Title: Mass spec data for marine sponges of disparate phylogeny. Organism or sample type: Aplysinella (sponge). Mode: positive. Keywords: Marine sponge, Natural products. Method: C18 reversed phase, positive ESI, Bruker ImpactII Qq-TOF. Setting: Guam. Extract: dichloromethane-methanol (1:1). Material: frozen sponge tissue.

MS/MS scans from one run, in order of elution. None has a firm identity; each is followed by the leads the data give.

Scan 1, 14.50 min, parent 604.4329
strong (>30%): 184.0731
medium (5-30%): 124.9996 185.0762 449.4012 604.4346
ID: Likely the lipid PC O-24:2 (C32H62NO7P, [M+H]+). Confidence 0.82.
Peak formulas, by exact mass: 604.4346: precursor; 449.4012: C29H53O3+; 184.0731: C5H15NO4P+; 124.9996: C2H6O4P+

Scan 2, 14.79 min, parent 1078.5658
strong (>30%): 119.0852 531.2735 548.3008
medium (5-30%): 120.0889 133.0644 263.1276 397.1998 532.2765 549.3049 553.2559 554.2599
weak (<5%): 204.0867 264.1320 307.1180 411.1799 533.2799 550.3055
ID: Best ion formula, uncertain: C66H80NO12+. This ion alone may not settle the call. Some main peaks are unassigned, so the spectrum may be mixed.

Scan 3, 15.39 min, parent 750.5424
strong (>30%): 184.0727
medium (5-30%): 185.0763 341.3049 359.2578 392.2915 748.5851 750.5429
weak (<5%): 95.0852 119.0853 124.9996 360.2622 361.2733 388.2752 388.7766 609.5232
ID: Best ion formula, uncertain: C43H77NO7P+. Class: Glycerophospholipids. Confidence 0.82.
Peak formulas, by exact mass: 750.5429: precursor; 359.2578: C23H35O3+; 341.3049: C21H41O3+; 184.0727: C5H15NO4P+

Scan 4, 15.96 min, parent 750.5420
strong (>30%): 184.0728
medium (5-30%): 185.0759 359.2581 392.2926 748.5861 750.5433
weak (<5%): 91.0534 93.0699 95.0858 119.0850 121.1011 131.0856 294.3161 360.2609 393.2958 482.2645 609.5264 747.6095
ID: Best ion formula, uncertain: C43H77NO7P+. Confidence 0.82.
Peak formulas, by exact mass: 750.5433: precursor; 609.5264: C41H69O3+; 359.2581: C23H35O3+; 184.0728: C5H15NO4P+

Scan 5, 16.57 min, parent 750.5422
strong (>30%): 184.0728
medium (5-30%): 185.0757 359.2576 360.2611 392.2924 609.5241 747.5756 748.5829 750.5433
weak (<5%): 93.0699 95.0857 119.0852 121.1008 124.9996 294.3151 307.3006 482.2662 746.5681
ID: Best ion formula, uncertain: C43H77NO7P+. Confidence 0.82.
Peak formulas, by exact mass: 750.5433: precursor; 609.5241: C41H69O3+; 359.2576: C23H35O3+; 294.3151: C20H40N+; 184.0728: C5H15NO4P+; 124.9996: C2H6O4P+; 95.0857: C7H11+

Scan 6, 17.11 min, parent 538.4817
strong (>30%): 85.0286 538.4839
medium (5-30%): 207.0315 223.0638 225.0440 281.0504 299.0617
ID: By mass alone: 85.0286 C4H5O2+. Tentative formulas, best first: C33H64NO4+, score 0.32.

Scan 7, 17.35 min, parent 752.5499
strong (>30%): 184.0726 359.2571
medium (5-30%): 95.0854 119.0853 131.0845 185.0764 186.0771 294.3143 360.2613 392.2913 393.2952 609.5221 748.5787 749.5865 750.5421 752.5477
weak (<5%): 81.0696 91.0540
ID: By mass alone: 119.0853 C9H11+, 95.0854 C7H11+.

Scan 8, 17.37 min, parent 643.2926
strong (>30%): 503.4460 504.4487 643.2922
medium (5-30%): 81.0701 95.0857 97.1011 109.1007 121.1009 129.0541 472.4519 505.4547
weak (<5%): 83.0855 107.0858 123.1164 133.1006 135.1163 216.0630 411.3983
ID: By mass alone: 121.1009 C9H13+, 97.1011 C7H13+, 95.0857 C7H11+, 81.0701 C6H9+.

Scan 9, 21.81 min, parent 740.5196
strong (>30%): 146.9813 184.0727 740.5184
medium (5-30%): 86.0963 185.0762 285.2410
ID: Best ion formula, uncertain: C41H75NO8P+. Confidence 0.84.
Peak formulas, by exact mass: 740.5184: precursor; 285.2410: C17H33O3+; 184.0727: C5H15NO4P+; 86.0963: C5H12N+
